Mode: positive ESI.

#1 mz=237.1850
Peak: 50.9288, Intensity: 45; Peak: 55.0547, Intensity: 55 = C4H7+ (C11H18O2 lost); Peak: 69.0701, Intensity: 47 = C5H9+ (C10H16O2 lost); Peak: 81.0700, Intensity: 240 = C6H9+ (C9H16O2 lost); Peak: 91.0543, Intensity: 94 = C7H7+ (C8H18O2 lost); Peak: 93.0701, Intensity: 224 = C7H9+ (C8H16O2 lost); Peak: 95.0857, Intensity: 196 = C7H11+ (C8H14O2 lost); Peak: 105.0704, Intensity: 103 = C8H9+ (C7H16O2 lost); Peak: 107.0857, Intensity: 93 = C8H11+ (C7H14O2 lost); Peak: 111.0805, Intensity: 84 = C7H11O+ (C8H14O lost); Peak: 119.0853, Intensity: 84 = C9H11+ (C6H14O2 lost); Peak: 121.1015, Intensity: 79 = C9H13+ (C6H12O2 lost); Peak: 145.1018, Intensity: 73; Peak: 159.1168, Intensity: 91 = C12H15+ (C3H10O2 lost); Peak: 161.1331, Intensity: 65 = C12H17+ (C3H8O2 lost); Peak: 191.1792, Intensity: 227 = C14H23+ (CH2O2 lost); Peak: 201.1632, Intensity: 351 = C15H21+ (2 H2O lost); Peak: 219.1744, Intensity: 534 = C15H23O+ (H2O lost); Peak: 237.1850, Intensity: 1000 = C15H25O2+ (precursor)
-> Ion C15H25O2+, likely [M+H]+ of C15H24O2; structure open. Elutes at 931 s.

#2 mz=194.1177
Peak: 58.0656, Intensity: 98 = C3H8N+ (C8H8O2 lost); Peak: 58.9247, Intensity: 54; Peak: 107.0493, Intensity: 99 = C7H7O+ (C4H9NO lost); Peak: 114.1195, Intensity: 68; Peak: 130.0175, Intensity: 102; Peak: 135.0440, Intensity: 771 = C8H7O2+ (C3H9N lost); Peak: 194.1179, Intensity: 1000 = C11H16NO2+ (precursor)
-> Ion C11H16NO2+, likely [M]+ of C11H16NO2; structure open. Elutes at 909 s.
Ranked candidates for C11H16NO2 [M]+: (4-carboxyphenyl)methyl-trimethylazanium, C[N+](C)(C)Cc1ccc(C(=O)O)cc1 51% | (3-carboxyphenyl)methyl-trimethylazanium, C[N+](C)(C)Cc1cccc(C(=O)O)c1 6% | other 43%

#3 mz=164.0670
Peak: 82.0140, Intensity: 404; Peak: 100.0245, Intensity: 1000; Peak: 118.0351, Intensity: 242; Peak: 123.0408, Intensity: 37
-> Reads as magnesium adduct ion (MgC6H10N3O+). Elutes at 950 s.

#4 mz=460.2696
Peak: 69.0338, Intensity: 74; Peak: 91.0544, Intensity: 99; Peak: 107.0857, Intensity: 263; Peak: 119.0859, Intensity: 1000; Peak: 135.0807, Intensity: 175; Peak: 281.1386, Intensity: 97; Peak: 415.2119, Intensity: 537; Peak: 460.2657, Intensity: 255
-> Losses from the precursor: C2H7N to 415.2119. Tentative formulas, best first: C26H38NO6+ (92% of fragment height). Under C26H38NO6+: fragments: 415.2119 C24H31O6+, 281.1386 C15H21O5+, 135.0807 C9H11O+, 119.0859 C9H11+, 107.0857 C8H11+, 91.0544 C7H7+, 69.0338 C4H5O+. Elutes at 1033 s.

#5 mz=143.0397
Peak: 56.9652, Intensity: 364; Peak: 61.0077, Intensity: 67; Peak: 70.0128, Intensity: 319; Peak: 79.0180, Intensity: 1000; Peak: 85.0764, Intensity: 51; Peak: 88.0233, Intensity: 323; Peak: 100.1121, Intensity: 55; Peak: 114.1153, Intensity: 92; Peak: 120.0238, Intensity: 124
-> No annotation. Elutes at 909 s.

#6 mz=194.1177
Peak: 58.0656, Intensity: 154 = C3H8N+ (C8H8O2 lost); Peak: 107.0494, Intensity: 186 = C7H7O+ (C4H9NO lost); Peak: 130.0171, Intensity: 41; Peak: 135.0442, Intensity: 649 = C8H7O2+ (C3H9N lost); Peak: 194.1179, Intensity: 1000 = C11H16NO2+ (precursor)
-> Ion C11H16NO2+, likely [M]+ of C11H16NO2; structure open. Elutes at 918 s.
Ranked candidates for C11H16NO2 [M]+: (4-carboxyphenyl)methyl-trimethylazanium, C[N+](C)(C)Cc1ccc(C(=O)O)cc1 52% | (3-carboxyphenyl)methyl-trimethylazanium, C[N+](C)(C)Cc1cccc(C(=O)O)c1 6% | other 42%

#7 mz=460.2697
Peak: 69.0337, Intensity: 46 = C4H5O+; Peak: 107.0858, Intensity: 200 = C8H11+; Peak: 119.0858, Intensity: 1000 = C9H11+; Peak: 135.0806, Intensity: 190 = C9H11O+; Peak: 281.1389, Intensity: 46 = C15H21O5+ (C11H17NO lost); Peak: 415.2125, Intensity: 460 = C24H31O6+ (C2H7N lost); Peak: 460.2642, Intensity: 198
-> Ion formula probably C26H38NO6+. This scan alone may not settle the call. Elutes at 1053 s.

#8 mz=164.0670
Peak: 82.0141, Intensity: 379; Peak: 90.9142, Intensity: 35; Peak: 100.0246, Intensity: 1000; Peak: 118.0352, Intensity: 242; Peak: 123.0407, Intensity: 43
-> Reads as magnesium adduct ion (MgC6H10N3O+). Elutes at 936 s.

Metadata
Source: Camellia sinensis
Acquired on: Thermo Q-Exactive Focus
Study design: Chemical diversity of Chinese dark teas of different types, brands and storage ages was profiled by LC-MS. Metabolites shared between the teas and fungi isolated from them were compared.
This injection: material: dark tea leaves
Dataset: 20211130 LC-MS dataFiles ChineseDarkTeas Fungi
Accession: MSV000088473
